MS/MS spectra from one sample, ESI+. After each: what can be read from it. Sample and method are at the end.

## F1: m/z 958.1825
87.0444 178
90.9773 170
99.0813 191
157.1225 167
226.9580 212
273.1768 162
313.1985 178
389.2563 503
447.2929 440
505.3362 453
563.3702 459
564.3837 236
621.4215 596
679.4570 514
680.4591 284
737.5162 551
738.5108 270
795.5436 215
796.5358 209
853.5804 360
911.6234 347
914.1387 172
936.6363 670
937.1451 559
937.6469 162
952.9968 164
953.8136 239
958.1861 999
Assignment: Low-mass fragments fit 157.1225 C9H17O2+, 87.0444 C4H7O2+. Eluted at 9.8 min.

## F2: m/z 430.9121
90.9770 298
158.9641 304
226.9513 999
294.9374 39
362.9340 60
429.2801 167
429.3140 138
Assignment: Likely inorganic or metal-containing ion. Estimated probability 0.80. Eluted at 9.8 min.

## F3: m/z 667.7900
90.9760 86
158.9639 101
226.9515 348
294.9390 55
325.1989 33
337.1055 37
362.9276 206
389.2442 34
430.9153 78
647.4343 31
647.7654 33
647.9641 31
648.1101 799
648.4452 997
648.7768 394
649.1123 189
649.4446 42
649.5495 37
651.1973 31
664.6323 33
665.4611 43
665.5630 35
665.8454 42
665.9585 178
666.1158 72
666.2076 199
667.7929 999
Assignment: Likely inorganic or metal-containing ion. This scan alone may not settle the call. Estimated probability 0.77. Eluted at 9.8 min.

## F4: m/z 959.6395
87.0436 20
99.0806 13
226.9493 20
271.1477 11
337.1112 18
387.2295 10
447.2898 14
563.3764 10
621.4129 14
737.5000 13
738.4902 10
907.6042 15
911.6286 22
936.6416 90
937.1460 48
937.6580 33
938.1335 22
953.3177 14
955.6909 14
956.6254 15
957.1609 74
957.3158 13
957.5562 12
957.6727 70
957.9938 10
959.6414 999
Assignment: Low-mass fragments fit 99.0806 C6H11O+, 87.0436 C4H7O2+. Eluted at 9.9 min.

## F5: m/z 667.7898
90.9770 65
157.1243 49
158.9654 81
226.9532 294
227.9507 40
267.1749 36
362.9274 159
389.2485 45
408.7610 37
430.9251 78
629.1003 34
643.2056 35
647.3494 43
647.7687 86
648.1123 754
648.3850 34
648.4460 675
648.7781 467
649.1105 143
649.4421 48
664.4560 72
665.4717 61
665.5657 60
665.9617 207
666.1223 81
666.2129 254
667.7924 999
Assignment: Likely inorganic or metal-containing ion. This scan alone may not settle the call. Estimated probability 0.77. Eluted at 9.9 min.

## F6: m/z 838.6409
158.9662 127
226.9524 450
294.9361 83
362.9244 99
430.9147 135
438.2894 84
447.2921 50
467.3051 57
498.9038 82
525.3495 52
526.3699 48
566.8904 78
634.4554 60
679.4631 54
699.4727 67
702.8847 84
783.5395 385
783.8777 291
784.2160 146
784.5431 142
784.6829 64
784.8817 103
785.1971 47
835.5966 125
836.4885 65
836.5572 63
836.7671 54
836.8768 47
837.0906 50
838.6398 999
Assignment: Ion formula C46H89NNaO10+; adduct and structure open. This ion alone may not settle the call. Much of the strong signal is not assigned to this ion. Eluted at 9.9 min.

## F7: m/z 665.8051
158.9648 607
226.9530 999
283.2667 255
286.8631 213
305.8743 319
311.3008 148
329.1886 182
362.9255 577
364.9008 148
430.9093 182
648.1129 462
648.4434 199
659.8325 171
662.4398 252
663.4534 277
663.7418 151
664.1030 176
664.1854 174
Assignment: Likely inorganic or metal-containing ion. This scan alone may not settle the call. Estimated probability 0.78. Eluted at 9.9 min.

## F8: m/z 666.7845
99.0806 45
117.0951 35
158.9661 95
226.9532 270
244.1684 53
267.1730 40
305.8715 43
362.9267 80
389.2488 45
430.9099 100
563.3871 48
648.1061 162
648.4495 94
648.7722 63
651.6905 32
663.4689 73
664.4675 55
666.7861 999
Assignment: Likely inorganic or metal-containing ion. Estimated probability 0.80. Eluted at 9.9 min.

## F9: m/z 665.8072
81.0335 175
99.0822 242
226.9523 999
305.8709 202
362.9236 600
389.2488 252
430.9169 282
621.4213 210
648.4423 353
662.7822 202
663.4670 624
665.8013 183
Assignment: Likely inorganic or metal-containing ion. Estimated probability 0.80. Eluted at 9.9 min.

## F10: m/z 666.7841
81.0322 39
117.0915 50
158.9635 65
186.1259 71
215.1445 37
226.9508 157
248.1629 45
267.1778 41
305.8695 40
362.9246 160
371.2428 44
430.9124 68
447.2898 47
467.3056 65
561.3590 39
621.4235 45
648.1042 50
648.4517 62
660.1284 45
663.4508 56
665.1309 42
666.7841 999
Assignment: Likely inorganic or metal-containing ion. This scan alone may not settle the call. Estimated probability 0.78. Eluted at 9.9 min.

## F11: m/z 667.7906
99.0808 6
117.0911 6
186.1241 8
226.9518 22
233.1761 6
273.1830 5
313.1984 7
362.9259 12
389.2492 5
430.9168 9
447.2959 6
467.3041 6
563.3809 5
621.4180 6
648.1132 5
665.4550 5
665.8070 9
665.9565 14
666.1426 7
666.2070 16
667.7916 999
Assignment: Likely inorganic or metal-containing ion. This scan alone may not settle the call. Estimated probability 0.78. Eluted at 10.0 min.

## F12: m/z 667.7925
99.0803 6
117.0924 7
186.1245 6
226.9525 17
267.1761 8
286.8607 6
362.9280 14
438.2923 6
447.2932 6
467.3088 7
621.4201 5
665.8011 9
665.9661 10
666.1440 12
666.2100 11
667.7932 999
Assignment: Likely inorganic or metal-containing ion. This scan alone may not settle the call. Estimated probability 0.78. Eluted at 10.0 min.

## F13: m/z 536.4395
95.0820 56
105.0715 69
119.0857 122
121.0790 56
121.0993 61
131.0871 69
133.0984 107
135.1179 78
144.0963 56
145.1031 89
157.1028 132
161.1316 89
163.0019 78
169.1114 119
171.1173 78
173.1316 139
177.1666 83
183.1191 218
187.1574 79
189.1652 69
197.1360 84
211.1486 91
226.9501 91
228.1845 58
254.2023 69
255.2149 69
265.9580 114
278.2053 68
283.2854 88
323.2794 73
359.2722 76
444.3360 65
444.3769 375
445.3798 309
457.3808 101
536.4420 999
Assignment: Low-mass fragments fit 173.1316 C13H17+, 171.1173 C13H15+, 161.1316 C12H17+, 119.0857 C9H11+. Eluted at 10.0 min.

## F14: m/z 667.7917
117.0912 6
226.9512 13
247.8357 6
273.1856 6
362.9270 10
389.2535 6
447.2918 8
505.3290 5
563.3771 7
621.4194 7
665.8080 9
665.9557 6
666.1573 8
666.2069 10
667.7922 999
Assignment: Likely inorganic or metal-containing ion. This scan alone may not settle the call. Estimated probability 0.78. Eluted at 10.0 min.

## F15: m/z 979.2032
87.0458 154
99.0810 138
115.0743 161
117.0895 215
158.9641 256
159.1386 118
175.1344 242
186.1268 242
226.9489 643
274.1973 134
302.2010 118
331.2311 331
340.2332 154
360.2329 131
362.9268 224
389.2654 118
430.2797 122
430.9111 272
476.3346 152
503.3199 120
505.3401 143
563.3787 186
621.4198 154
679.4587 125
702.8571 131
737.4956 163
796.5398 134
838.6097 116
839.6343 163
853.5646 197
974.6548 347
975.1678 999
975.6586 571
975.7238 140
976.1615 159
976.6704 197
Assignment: Low-mass fragments fit 159.1386 C9H19O2+, 99.0810 C6H11O+. Eluted at 10.0 min.

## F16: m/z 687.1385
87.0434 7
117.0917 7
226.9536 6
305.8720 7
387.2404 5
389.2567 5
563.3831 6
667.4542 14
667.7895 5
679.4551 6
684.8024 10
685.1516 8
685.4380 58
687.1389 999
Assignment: Low-mass fragments fit 117.0917 C6H13O2+, 87.0434 C4H7O2+. Eluted at 10.2 min.

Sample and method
Source: Homo sapiens
Instrument: maXis
Study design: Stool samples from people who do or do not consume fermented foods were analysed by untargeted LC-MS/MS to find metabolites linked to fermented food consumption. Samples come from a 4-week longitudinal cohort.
Sample metadata: material: feces
Dataset: Danone fermentation study
